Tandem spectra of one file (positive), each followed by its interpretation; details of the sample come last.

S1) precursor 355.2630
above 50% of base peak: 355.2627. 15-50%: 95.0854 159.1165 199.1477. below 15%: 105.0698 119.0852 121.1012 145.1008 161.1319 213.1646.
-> Ion formula probably C24H35O2+. (p = 0.76). It comes off at 5.4 min.
Fragment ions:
95.0854 C7H11+
105.0698 C8H9+
119.0852 C9H11+
121.1012 C9H13+
145.1008 C11H13+
159.1165 C12H15+
161.1319 C12H17+
199.1477 C15H19+
213.1646 C16H21+
355.2627 C24H35O2+ precursor

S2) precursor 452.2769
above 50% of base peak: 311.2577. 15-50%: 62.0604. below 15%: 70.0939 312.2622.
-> C21H43NO7P+; most likely C21H42NO7P as [M+H]+. No structure assigned. Likely class: Glycerophospholipids. (p = 0.90). It comes off at 5.8 min.
Fragment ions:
62.0604 C2H8NO+
311.2577 C19H35O3+

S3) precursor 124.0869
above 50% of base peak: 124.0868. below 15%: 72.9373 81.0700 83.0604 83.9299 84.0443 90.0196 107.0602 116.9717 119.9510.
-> Composition C6H10N3+; not identified further. It comes off at 7.3 min.

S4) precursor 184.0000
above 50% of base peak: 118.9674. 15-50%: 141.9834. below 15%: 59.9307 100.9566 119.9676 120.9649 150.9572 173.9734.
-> Likely inorganic or metal-containing ion. (p = 0.80). It comes off at 9.0 min.

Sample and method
Organism or sample type: Rattus norvegicus
Mass spectrometer: Q Exactive
Preparation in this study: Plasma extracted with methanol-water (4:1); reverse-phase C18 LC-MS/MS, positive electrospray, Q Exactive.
Latitude and longitude as deposited: 40.10 N, 102.50 W
Time: day 60
Treatment: prebiotic diet
Material: blood plasma
Method: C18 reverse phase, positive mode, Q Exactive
Light cycle: normal light-dark
Strain: Sprague-Dawley
Extract: methanol-water (4:1)
Project: ONR Primary - Rat - plasma
